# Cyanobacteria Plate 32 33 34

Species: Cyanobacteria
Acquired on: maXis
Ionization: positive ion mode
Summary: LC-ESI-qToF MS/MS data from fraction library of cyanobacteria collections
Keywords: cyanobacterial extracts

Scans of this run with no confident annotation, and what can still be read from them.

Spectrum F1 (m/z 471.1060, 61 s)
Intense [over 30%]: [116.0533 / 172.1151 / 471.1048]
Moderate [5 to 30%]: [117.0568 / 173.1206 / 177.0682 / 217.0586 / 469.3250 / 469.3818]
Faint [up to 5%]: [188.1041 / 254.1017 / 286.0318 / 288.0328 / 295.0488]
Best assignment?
Ranked ion formulas (unconfirmed): C19H23N2O10S+, score 0.09.

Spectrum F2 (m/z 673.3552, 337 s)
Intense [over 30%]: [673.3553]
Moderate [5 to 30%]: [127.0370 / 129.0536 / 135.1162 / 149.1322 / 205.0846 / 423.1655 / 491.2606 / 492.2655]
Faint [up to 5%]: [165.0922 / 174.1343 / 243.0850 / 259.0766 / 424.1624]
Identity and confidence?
By mass alone: 174.1343 C6H16N5O+, 149.1322 C11H17+, 135.1162 C10H15+.

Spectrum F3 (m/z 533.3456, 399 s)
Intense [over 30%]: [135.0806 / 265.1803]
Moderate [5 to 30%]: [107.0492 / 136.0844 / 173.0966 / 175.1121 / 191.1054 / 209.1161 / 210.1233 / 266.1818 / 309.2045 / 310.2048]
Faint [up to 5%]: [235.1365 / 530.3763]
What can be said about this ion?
[M+H]+ of C31H48O7, probably CCCCOCCOCC(O)COc1ccc(C(C)(C)c2ccc(OCC(O)COCCCC)cc2)cc1. (p = 0.71).
Peak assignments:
  m/z 107.0492 C7H7O+
  m/z 135.0806 C9H11O+
  m/z 173.0966 C12H13O+
  m/z 175.1121 C12H15O+
  m/z 191.1054 C12H15O2+
  m/z 209.1161 C12H17O3+
  m/z 265.1803 C16H25O3+ from *C(C)(C)c1ccc(OCC(O)COCCCC)cc1
  m/z 309.2045 C18H29O4+ from *C(C)(C)c1ccc(OCC(O)COCCOCCCC)cc1
Ranked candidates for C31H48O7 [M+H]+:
  CCCCOCCOCC(O)COc1ccc(C(C)(C)c2ccc(OCC(O)COCCCC)cc2)cc1 (71%)
  none of these (29%)

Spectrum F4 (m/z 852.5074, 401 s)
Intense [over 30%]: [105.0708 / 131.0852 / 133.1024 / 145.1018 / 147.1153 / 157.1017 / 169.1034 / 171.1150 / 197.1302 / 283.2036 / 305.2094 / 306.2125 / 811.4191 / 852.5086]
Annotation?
Ion formula probably C45H74NO14+. A better scan would help confirm this. (p = 0.70).
Peak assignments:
  m/z 105.0708 C8H9+
  m/z 131.0852 C10H11+
  m/z 145.1018 C11H13+
  m/z 157.1017 C12H13+
  m/z 283.2036 C20H27O+
  m/z 305.2094 C19H29O3+
  m/z 852.5086 C45H74NO14+ (precursor)

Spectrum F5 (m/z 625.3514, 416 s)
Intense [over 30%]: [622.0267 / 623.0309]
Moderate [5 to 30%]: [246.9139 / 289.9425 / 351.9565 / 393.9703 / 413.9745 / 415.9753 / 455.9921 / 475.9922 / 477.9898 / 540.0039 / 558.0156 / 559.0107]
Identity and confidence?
Ion formula probably C33H54O9P+. A better scan would help confirm this. Much of the strong signal is not assigned to this ion.

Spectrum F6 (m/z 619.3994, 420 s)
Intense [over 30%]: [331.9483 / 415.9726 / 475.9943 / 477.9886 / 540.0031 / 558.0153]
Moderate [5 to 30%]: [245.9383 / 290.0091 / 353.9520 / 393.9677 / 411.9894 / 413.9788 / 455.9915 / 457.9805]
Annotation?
No annotation.

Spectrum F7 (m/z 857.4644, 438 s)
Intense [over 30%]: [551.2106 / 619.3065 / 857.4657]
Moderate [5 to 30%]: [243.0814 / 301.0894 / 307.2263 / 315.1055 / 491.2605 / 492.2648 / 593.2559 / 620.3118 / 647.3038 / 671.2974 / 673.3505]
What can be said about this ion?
Unknown.

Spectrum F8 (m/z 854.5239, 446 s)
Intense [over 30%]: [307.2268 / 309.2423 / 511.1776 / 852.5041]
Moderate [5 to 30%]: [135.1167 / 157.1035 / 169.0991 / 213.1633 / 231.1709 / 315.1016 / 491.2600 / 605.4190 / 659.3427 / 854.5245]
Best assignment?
By mass alone: 135.1167 C10H15+.

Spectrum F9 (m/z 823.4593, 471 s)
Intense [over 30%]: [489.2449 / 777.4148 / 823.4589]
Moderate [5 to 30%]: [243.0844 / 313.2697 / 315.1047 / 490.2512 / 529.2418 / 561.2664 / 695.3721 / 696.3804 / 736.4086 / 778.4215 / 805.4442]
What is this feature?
Mass differences fit H2O to 805.4442, C2H6O to 777.4148.

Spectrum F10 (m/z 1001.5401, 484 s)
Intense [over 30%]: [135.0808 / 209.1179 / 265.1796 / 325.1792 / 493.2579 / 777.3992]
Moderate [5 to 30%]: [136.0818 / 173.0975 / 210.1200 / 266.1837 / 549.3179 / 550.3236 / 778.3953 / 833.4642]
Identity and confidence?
Ion formula probably C61H77O12+. (p = 0.68).
Peak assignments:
  m/z 135.0808 C9H11O+
  m/z 209.1179 C12H17O3+
  m/z 265.1796 C16H25O3+
  m/z 325.1792 C21H25O3+
  m/z 493.2579 C30H37O6+
  m/z 777.3992 C48H57O9+
  m/z 778.3953 C44H58O12+•
  m/z 833.4642 C52H65O9+ (loss of C9H12O3)

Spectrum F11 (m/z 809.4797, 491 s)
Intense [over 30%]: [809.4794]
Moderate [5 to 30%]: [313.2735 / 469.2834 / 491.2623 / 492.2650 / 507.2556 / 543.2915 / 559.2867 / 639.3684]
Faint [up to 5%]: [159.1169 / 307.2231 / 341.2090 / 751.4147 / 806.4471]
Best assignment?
By mass alone: 159.1169 C12H15+.

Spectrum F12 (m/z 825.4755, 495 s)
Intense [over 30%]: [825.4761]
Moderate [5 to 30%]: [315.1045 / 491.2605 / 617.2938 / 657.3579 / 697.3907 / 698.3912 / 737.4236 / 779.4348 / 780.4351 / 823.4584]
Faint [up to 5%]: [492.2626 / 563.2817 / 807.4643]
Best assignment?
Mass differences fit H2O to 807.4643, C2H6O to 779.4348.

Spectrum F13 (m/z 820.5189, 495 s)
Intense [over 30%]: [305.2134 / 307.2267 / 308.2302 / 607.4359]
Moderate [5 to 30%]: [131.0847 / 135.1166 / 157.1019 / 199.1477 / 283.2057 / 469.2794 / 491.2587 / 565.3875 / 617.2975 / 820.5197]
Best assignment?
By mass alone: 157.1019 C12H13+, 135.1166 C10H15+, 131.0847 C10H11+.

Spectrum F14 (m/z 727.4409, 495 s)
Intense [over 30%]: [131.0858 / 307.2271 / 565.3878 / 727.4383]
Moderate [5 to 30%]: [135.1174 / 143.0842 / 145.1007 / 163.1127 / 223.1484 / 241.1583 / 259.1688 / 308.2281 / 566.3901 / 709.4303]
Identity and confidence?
Mass differences fit H2O to 709.4303, C6H10O5 to 565.3878. By mass alone: 163.1127 C11H15O+, 145.1007 C11H13+, 135.1174 C10H15+, 131.0858 C10H11+.

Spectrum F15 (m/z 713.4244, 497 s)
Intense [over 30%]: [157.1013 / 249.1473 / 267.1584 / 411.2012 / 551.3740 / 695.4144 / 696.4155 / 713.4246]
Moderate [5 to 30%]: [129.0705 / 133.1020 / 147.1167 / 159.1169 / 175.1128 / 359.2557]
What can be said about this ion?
Mass differences fit H2O to 695.4144, C6H10O5 to 551.3740. Ranked ion formulas (unconfirmed): C41H61O10+, score 0.58; C39H62NaO10+, score 0.27; C36H61N2O12+, score 0.10. Top candidate: [M+H]+ of C41H60O10. Assuming C41H61O10+: main product ions: 695.4144 C41H59O9+, 551.3740 C35H51O5+, 411.2012 C21H31O8+, 359.2557 C23H35O3+, 267.1584 C15H23O4+, 249.1473 C15H21O3+, 175.1128 C12H15O+, 159.1169 C12H15+, 157.1013 C12H13+, 147.1167 C11H15+, 133.1020 C10H13+, 129.0705 C10H9+.

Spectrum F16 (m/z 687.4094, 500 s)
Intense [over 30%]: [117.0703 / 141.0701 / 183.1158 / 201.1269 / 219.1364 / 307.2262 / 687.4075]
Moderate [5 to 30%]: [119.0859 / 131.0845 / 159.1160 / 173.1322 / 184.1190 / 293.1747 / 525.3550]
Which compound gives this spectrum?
Mass differences fit C6H10O5 to 525.3550. By mass alone: 173.1322 C13H17+, 159.1160 C12H15+, 141.0701 C11H9+, 119.0859 C9H11+, 117.0703 C9H9+.

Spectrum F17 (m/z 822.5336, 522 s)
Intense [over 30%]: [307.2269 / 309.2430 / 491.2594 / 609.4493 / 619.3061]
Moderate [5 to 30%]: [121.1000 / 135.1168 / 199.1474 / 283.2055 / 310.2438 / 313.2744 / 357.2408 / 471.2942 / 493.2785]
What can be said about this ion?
By mass alone: 135.1168 C10H15+.

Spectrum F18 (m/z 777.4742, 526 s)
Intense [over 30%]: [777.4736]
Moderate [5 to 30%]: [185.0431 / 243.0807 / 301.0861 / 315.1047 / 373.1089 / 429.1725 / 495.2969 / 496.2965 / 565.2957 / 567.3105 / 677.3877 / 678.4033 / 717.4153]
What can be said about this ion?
No annotation.

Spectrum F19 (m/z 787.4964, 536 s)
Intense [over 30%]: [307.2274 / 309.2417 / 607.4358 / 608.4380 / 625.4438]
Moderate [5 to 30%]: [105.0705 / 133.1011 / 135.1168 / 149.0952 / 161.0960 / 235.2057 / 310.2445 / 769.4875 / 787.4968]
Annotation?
Mass differences fit H2O to 769.4875, C6H10O5 to 625.4438, C6H12O6 to 607.4358. By mass alone: 135.1168 C10H15+, 133.1011 C10H13+, 105.0705 C8H9+.

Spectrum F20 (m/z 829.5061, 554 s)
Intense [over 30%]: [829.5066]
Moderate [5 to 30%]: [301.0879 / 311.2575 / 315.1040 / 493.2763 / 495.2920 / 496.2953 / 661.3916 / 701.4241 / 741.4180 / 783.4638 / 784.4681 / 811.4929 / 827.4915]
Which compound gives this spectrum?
Mass differences fit H2O to 811.4929, C2H6O to 783.4638.

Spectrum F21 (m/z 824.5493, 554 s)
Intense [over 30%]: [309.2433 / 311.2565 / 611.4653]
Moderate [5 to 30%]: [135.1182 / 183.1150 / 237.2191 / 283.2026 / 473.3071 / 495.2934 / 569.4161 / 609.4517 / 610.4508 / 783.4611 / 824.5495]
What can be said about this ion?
No confident match or formula.

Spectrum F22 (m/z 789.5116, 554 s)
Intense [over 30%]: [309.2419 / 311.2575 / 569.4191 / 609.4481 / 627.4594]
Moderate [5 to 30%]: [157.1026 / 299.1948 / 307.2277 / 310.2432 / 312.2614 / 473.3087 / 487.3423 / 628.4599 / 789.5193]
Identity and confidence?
Mass differences fit C6H10O5 to 627.4594, C6H12O6 to 609.4481.

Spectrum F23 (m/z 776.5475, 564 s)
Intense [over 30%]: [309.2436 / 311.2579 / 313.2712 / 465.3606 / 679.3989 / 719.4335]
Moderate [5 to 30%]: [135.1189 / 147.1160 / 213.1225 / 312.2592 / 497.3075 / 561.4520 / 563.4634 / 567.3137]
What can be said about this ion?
Unassigned.

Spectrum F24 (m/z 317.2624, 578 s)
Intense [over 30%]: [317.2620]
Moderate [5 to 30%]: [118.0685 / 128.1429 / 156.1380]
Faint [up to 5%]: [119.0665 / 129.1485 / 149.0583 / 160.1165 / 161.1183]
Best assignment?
Ion formula probably C17H37N2OS+. (p = 0.50).
Peak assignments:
  m/z 118.0685 C5H12NS+ (loss of C12H25NO)
  m/z 128.1429 C8H18N+ (loss of C9H19NOS)
  m/z 156.1380 C9H18NO+ (loss of C8H19NS)
  m/z 317.2620 C17H37N2OS+ (precursor)
Ranked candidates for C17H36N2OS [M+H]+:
  CCCCN(CCCC)SC(=O)N(CCCC)CCCC (in silico) (19%)
  none of these (81%)

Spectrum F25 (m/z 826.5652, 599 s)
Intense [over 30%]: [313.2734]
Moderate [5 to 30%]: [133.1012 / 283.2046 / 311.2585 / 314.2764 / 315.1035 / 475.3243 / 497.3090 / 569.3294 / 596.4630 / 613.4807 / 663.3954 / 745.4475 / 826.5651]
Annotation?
By mass alone: 133.1012 C10H13+.

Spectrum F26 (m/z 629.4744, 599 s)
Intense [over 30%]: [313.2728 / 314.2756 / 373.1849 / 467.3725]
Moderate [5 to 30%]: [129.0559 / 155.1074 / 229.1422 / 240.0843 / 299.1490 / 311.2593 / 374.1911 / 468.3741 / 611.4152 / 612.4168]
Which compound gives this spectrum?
By mass alone: 155.1074 C9H15O2+.

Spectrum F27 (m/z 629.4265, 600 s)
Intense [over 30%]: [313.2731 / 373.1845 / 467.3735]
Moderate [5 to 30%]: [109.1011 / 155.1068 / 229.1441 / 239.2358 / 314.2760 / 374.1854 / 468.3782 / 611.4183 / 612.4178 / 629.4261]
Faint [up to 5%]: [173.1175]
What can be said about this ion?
Ion formula probably C34H61O10+.
Peak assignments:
  m/z 109.1011 C8H13+
  m/z 155.1068 C9H15O2+
  m/z 173.1175 C9H17O3+
  m/z 229.1441 C12H21O4+
  m/z 239.2358 C16H31O+
  m/z 313.2731 C19H37O3+
  m/z 373.1845 C18H29O8+
  m/z 467.3735 C28H51O5+ (loss of C6H10O5)
  m/z 611.4183 C34H59O9+ (loss of H2O)
  m/z 629.4261 C34H61O10+ (precursor)

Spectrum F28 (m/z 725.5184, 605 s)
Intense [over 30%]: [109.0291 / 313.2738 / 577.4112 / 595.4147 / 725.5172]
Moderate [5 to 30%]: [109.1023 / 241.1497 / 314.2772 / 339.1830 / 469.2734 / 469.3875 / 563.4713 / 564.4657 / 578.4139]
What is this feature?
By mass alone: 109.0291 C6H5O2+.

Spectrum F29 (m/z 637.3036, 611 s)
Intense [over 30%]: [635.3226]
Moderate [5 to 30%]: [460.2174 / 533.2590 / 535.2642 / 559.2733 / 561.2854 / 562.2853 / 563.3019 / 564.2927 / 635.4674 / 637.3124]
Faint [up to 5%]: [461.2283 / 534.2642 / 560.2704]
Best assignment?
Ion formula probably C37H41N4O6+.
